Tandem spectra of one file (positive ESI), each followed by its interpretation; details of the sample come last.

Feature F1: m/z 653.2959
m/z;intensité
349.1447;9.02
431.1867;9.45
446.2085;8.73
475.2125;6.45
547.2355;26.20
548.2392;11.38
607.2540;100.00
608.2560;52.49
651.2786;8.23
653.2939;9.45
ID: Ion formula probably C37H41N4O7+. RT 9.1 min.

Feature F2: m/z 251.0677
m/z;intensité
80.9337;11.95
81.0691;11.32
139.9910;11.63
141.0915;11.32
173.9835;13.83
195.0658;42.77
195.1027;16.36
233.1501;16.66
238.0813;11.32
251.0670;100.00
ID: Composition C14H12NaO3+; not identified further. Another ion of the same compound would help confirm this. Some main peaks are unassigned, so the spectrum may be mixed. RT 9.2 min.

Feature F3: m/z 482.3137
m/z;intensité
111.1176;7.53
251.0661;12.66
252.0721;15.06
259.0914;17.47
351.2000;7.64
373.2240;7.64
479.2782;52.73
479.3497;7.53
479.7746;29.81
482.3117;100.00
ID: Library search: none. Formula: undetermined. RT 9.2 min.

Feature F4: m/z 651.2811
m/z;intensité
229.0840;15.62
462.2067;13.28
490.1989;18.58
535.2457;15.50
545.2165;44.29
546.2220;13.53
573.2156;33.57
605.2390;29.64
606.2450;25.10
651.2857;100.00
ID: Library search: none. Candidate ion formulas, none certain: C40H40N2NaO5+, score 0.15. Precursor loses C2H6O to 605.2390. RT 9.2 min.

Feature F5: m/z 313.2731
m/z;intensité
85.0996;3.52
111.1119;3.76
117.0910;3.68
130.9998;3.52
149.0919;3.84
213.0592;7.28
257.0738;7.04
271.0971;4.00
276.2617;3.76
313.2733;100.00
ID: Ion formula probably C19H37O3+. RT 9.2 min.

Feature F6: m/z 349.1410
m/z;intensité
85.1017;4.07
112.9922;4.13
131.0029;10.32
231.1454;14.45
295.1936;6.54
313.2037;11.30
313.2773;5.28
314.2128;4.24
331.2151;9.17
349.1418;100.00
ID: Ion formula probably C20H22NaO4+. A better scan would help confirm this. RT 9.2 min.

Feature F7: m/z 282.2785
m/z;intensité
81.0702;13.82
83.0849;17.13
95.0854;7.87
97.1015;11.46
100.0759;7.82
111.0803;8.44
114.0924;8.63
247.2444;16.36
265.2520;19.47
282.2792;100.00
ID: Tentatively the lipid FA 18:1 amide (C18H35NO, [M+H]+). RT 9.3 min.

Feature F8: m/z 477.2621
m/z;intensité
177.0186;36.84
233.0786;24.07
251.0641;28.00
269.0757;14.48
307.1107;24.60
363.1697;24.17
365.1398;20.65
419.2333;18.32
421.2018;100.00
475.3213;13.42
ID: Tentatively CC(C)=CCc1cc(C2CC(=O)c3c(O)c(CC=C(C)C)c(O)c(CC=C(C)C)c3O2)ccc1O or a related isomer (C30H36O5, [M+H]+). A better scan would help confirm this. RT 9.3 min.
Possible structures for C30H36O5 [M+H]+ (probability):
  CC(C)=CCc1cc(C2CC(=O)c3c(O)c(CC=C(C)C)c(O)c(CC=C(C)C)c3O2)ccc1O, p=0.39
  CC(C)=CCc1ccc(C2CC(=O)c3c(O)c(CC=C(C)C)c(O)c(CC=C(C)C)c3O2)cc1O, p=0.03
  something else, p=0.58

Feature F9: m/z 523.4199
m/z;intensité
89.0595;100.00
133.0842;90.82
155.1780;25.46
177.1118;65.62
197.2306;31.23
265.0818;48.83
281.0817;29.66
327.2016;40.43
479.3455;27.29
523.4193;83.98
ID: Ion C28H59O8+, likely [M+H]+ of C28H58O8; structure open. RT 9.4 min.

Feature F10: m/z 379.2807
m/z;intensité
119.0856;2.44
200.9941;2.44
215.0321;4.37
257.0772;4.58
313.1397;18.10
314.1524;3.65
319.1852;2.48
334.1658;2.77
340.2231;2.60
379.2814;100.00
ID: Ion formula probably C23H39O4+. A better scan would help confirm this. RT 9.4 min.

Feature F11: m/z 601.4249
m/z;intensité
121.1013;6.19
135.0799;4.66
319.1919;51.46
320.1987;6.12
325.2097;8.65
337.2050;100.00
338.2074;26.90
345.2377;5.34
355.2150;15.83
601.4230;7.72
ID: Composition C40H57O4+; not identified further. A better scan would help confirm this. Some main peaks are unassigned, so the spectrum may be mixed. RT 9.4 min.

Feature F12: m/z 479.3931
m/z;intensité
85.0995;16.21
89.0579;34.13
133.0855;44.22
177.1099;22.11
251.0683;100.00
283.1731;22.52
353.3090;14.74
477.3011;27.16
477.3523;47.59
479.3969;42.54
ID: Ion C26H55O7+, likely [M+H]+ of C26H54O7; structure open. RT 9.5 min.

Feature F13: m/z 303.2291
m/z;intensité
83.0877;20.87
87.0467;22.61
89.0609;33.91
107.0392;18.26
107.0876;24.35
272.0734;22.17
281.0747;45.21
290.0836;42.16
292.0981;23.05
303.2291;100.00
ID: Composition C18H32NaO2+; not identified further. Another ion of the same compound would help confirm this. Some main peaks are unassigned, so the spectrum may be mixed. RT 9.5 min.

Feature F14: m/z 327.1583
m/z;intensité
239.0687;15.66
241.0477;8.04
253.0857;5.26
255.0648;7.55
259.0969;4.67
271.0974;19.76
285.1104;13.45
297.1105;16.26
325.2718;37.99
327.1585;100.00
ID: Composition C20H23O4+; not identified further. RT 9.5 min.

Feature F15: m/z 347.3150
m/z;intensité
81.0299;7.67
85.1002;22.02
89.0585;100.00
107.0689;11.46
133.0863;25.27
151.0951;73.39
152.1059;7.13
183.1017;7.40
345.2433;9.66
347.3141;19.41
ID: Tentatively 2-[2-(2-tetradecoxyethoxy)ethoxy]ethanol, CCCCCCCCCCCCCCOCCOCCOCCO or a related isomer (C20H42O4, [M+H]+). RT 9.5 min.
Possible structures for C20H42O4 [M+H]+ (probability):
  2-[2-(2-tetradecoxyethoxy)ethoxy]ethanol, CCCCCCCCCCCCCCOCCOCCOCCO, p=0.69
  something else, p=0.31

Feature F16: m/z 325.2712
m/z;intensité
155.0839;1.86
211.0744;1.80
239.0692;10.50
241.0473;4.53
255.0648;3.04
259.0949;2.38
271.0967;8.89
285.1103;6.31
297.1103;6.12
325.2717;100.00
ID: Ion formula probably C18H38NaO3+. Another ion of the same compound would help confirm this. RT 9.5 min.

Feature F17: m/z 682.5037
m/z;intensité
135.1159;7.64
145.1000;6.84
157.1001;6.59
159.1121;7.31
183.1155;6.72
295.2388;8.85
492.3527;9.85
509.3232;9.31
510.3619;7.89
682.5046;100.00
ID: Ion formula probably C42H68NO6+. Another ion of the same compound would help confirm this. RT 9.5 min.

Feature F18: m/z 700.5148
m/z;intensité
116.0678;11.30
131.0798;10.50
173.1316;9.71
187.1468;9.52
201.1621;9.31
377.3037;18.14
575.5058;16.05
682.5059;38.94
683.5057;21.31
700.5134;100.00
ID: Ion formula probably C42H70NO7+. RT 9.6 min.

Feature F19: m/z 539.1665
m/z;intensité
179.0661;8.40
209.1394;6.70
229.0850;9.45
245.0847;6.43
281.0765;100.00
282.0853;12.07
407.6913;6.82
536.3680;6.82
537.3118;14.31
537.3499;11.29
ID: Ion formula probably C30H28NaO8+. RT 9.6 min.

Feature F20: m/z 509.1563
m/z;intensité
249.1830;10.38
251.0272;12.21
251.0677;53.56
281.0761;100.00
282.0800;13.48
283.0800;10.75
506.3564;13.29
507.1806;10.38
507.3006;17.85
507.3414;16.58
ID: Ion formula probably C29H26NaO7+. Another ion of the same compound would help confirm this. RT 9.6 min.

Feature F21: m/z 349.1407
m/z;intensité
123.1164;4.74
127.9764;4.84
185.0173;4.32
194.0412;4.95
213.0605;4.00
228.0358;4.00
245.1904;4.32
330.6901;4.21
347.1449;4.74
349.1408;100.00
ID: Ion formula probably C20H22NaO4+. A better scan would help confirm this. RT 9.6 min.

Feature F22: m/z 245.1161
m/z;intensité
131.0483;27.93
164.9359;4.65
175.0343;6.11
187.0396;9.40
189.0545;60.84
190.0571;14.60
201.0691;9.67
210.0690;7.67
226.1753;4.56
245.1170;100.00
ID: Tentatively Osthole, COc1ccc2ccc(=O)oc2c1CC=C(C)C (C15H16O3, [M+H]+). RT 9.6 min.
Possible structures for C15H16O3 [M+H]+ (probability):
  Osthole, COc1ccc2ccc(=O)oc2c1CC=C(C)C, p=0.57
  7-methoxy-8-pent-2-enylchromen-2-one, CCC=CCc1c(OC)ccc2ccc(=O)oc12, p=0.05
  7-methoxy-8-(3-methylbut-3-enyl)chromen-2-one, C=C(C)CCc1c(OC)ccc2ccc(=O)oc12, p=0.04
  something else, p=0.34

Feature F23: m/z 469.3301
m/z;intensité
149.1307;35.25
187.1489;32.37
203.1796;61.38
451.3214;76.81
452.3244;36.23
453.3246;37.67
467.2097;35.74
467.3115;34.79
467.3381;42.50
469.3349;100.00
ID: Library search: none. Formula: undetermined. RT 9.6 min.

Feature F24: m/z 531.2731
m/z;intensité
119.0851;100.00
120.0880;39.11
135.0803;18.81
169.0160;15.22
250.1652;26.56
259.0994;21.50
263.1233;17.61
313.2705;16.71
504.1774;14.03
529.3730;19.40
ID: Ion formula probably C29H35F4N4O+. A better scan would help confirm this. RT 9.7 min.

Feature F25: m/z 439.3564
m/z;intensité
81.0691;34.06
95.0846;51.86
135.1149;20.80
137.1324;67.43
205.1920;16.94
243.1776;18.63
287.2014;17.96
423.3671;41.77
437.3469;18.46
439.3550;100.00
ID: Composition C30H47O2+; not identified further. RT 9.7 min.

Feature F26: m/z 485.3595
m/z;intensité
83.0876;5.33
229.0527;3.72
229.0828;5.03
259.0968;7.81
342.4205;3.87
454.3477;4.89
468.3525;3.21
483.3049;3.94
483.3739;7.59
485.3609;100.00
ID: Ion formula probably C31H49O4+. A better scan would help confirm this. RT 9.7 min.

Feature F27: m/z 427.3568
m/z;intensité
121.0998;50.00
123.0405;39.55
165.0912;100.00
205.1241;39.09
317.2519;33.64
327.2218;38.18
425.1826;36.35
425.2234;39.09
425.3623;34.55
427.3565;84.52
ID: Composition C29H47O2+; not identified further. Some main peaks are unassigned, so the spectrum may be mixed. RT 9.8 min.

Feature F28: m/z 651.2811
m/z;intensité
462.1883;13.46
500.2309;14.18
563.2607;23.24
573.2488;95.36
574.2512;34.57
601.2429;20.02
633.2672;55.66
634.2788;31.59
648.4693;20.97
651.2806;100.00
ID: Ion formula probably C37H39N4O7+. RT 9.9 min.

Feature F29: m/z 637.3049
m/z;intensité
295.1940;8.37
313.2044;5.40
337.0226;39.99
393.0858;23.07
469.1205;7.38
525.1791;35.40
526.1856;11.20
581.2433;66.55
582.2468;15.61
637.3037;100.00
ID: Ion formula probably C33H51O8P2+. RT 9.9 min.
Possible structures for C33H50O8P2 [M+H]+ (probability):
  CC(C)(C)c1ccc(OP2(=O)OCC3(CO2)COP(=O)(Oc2ccc(C(C)(C)C)cc2C(C)(C)C)OC3)c(C(C)(C)C)c1, p=0.47
  something else, p=0.53

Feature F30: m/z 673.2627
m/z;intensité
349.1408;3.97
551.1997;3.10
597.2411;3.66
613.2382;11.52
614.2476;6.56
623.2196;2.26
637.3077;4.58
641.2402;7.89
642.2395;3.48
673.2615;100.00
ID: Ion formula probably C36H42NaO11+. A better scan would help confirm this. RT 9.9 min.

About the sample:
Source: Citrus sinensis
MS platform: maXis 4G
Preparation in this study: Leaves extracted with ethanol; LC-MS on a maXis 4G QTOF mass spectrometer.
Extract: ethanol
Method: maXis 4G LC-MS
Material: leaf
Study: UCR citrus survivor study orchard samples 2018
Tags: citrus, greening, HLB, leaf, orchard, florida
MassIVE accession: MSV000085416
